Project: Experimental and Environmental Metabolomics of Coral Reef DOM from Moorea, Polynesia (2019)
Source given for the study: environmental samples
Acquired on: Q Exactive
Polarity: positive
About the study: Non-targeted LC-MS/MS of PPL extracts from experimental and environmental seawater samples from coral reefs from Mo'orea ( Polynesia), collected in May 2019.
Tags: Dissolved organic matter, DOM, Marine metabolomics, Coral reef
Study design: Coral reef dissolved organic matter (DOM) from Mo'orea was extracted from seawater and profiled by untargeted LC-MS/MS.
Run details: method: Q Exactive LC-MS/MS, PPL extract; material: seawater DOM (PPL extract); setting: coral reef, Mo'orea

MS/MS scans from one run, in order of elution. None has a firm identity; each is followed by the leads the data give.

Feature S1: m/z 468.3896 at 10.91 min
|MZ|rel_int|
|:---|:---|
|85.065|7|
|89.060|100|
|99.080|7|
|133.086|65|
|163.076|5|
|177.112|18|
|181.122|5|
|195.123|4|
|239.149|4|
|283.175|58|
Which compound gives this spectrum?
Ion C24H54NO7+, likely [M+NH4]+ of C24H50O7; structure open. (p = 0.82).
Peaks: 85.065 = C5H9O+ | 99.080 = C6H11O+ | 163.076 = C10H11O2+ | 181.122 = C11H17O2+ | 195.123 = C8H19O5+ | 239.149 = C10H23O6+ | 283.175 = C12H27O7+ (loss of C12H27N)
Candidates for C24H50O7 [M+NH4]+, with the chance of each: Hexaethylene glycol monododecyl ether, CCCCCCCCCCCCOCCOCCOCCOCCOCCOCCO (38%) | CCCCCCCCCCC(C)OCCOCCOCCOCCOCCOCCO (in silico) (5%) | other (57%)

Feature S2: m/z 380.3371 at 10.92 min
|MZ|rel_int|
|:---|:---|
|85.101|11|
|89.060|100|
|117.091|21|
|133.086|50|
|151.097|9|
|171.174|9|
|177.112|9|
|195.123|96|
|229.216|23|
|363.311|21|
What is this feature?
[M+NH4]+ of C20H42O5; probably 3,6,9,12-Tetraoxatetracosan-1-ol, CCCCCCCCCCCCOCCOCCOCCOCCO or a near isomer. (p = 0.81).
Peaks: 85.101 = C6H13+ | 117.091 = C6H13O2+ | 151.097 = C6H15O4+ | 171.174 = C11H23O+ | 195.123 = C8H19O5+ (loss of C12H27N) | 363.311 = C20H43O5+ (loss of NH3)
Candidates for C20H42O5 [M+NH4]+, with the chance of each: 3,6,9,12-Tetraoxatetracosan-1-ol, CCCCCCCCCCCCOCCOCCOCCOCCO (81%) | 2-[2-[2-[2-(3-methylundecoxy)ethoxy]ethoxy]ethoxy]ethanol, CCCCCCCCC(C)CCOCCOCCOCCOCCO (6%) | other (13%)

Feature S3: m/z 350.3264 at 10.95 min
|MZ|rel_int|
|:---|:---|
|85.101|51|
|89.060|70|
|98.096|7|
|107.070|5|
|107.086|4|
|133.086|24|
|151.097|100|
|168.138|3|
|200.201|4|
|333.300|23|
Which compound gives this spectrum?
[M+NH4]+ of C19H40O4; a weak lead is 2-[2-(2-tridecoxyethoxy)ethoxy]ethanol, CCCCCCCCCCCCCOCCOCCOCCO or something close to it. (p = 0.56).
Peaks: 85.101 = C6H13+ | 107.070 = C4H11O3+ | 151.097 = C6H15O4+ (loss of C13H29N) | 333.300 = C19H41O4+ (loss of NH3)
Candidates for C19H40O4 [M+NH4]+, with the chance of each: 2-[2-(2-tridecoxyethoxy)ethoxy]ethanol, CCCCCCCCCCCCCOCCOCCOCCO (56%) | other (44%)

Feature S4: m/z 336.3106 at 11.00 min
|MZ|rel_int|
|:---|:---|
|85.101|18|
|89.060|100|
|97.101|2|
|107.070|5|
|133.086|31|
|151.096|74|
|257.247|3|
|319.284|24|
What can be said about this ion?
[M+NH4]+ of C18H38O4; probably Triethylene Glycol Monododecyl Ether, CCCCCCCCCCCCOCCOCCOCCO or a near isomer. (p = 0.72).
Peaks: 85.101 = C6H13+ | 107.070 = C4H11O3+ | 151.096 = C6H15O4+ (loss of C12H27N) | 319.284 = C18H39O4+ (loss of NH3)
Candidates for C18H38O4 [M+NH4]+, with the chance of each: Triethylene Glycol Monododecyl Ether, CCCCCCCCCCCCOCCOCCOCCO (72%) | 2-[2-[2-(10-methylundecoxy)ethoxy]ethoxy]ethanol, CC(C)CCCCCCCCCOCCOCCOCCO (6%) | 2-[2-[2-(3-methylundecoxy)ethoxy]ethoxy]ethanol, CCCCCCCCC(C)CCOCCOCCOCCO (5%) | 2-[2-[2-(9-methylundecoxy)ethoxy]ethoxy]ethanol, CCC(C)CCCCCCCCOCCOCCOCCO (4%) | 2-[2-[2-(5-methylundecoxy)ethoxy]ethoxy]ethanol, CCCCCCC(C)CCCCOCCOCCOCCO (3%) | other (10%)

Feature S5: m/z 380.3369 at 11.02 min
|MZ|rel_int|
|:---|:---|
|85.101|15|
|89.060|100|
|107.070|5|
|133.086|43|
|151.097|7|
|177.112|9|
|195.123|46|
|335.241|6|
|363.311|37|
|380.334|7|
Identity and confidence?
[M+NH4]+ of C20H42O5; probably 3,6,9,12-Tetraoxatetracosan-1-ol, CCCCCCCCCCCCOCCOCCOCCOCCO or a near isomer. (p = 0.83).
Peaks: 85.101 = C6H13+ | 107.070 = C4H11O3+ | 151.097 = C6H15O4+ | 195.123 = C8H19O5+ (loss of C12H27N) | 363.311 = C20H43O5+ (loss of NH3) | 380.334 = precursor
Candidates for C20H42O5 [M+NH4]+, with the chance of each: 3,6,9,12-Tetraoxatetracosan-1-ol, CCCCCCCCCCCCOCCOCCOCCOCCO (83%) | 2-[2-[2-[2-(3-methylundecoxy)ethoxy]ethoxy]ethoxy]ethanol, CCCCCCCCC(C)CCOCCOCCOCCOCCO (6%) | other (11%)

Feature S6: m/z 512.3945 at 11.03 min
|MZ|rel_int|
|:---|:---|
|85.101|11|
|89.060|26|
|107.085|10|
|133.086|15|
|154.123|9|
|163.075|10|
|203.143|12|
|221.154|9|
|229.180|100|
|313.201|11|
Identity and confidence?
Ion C29H54NO6+, likely [M+NH4]+ of C29H50O6; structure open. (p = 0.82).
Peaks: 85.101 = C6H13+ | 107.085 = C8H11+ | 154.123 = C9H16NO+ | 163.075 = C10H11O2+ | 203.143 = C14H19O+ | 221.154 = C14H21O2+ | 229.180 = C13H25O3+ | 313.201 = C17H29O5+ (loss of C12H25NO)

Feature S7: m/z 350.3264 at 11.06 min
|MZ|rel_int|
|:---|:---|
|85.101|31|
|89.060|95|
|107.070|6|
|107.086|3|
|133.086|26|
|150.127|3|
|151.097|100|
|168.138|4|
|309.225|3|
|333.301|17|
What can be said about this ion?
[M+NH4]+ of C19H40O4; a weak lead is 2-[2-(2-tridecoxyethoxy)ethoxy]ethanol, CCCCCCCCCCCCCOCCOCCOCCO or something close to it. Likely class: Organooxygen compounds. (p = 0.56).
Peaks: 85.101 = C6H13+ | 107.070 = C4H11O3+ | 151.097 = C6H15O4+ (loss of C13H29N) | 333.301 = C19H41O4+ (loss of NH3)
Candidates for C19H40O4 [M+NH4]+, with the chance of each: 2-[2-(2-tridecoxyethoxy)ethoxy]ethanol, CCCCCCCCCCCCCOCCOCCOCCO (56%) | other (44%)

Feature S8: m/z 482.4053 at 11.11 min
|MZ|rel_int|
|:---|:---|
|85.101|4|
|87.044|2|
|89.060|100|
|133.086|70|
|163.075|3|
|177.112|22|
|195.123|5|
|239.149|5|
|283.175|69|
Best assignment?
Ion C25H56NO7+, likely [M+NH4]+ of C25H52O7; structure open. (p = 0.89).
Peaks: 195.123 = C8H19O5+ | 239.149 = C10H23O6+ | 283.175 = C12H27O7+ (loss of C13H29N)
Candidates for C25H52O7 [M+NH4]+, with the chance of each: CCCCCCCCCCCCCOCCOCCOCCOCCOCCOCCO (27%) | CCCCCCCCCCCC(C)OCCOCCOCCOCCOCCOCCO (in silico) (8%) | other (65%)
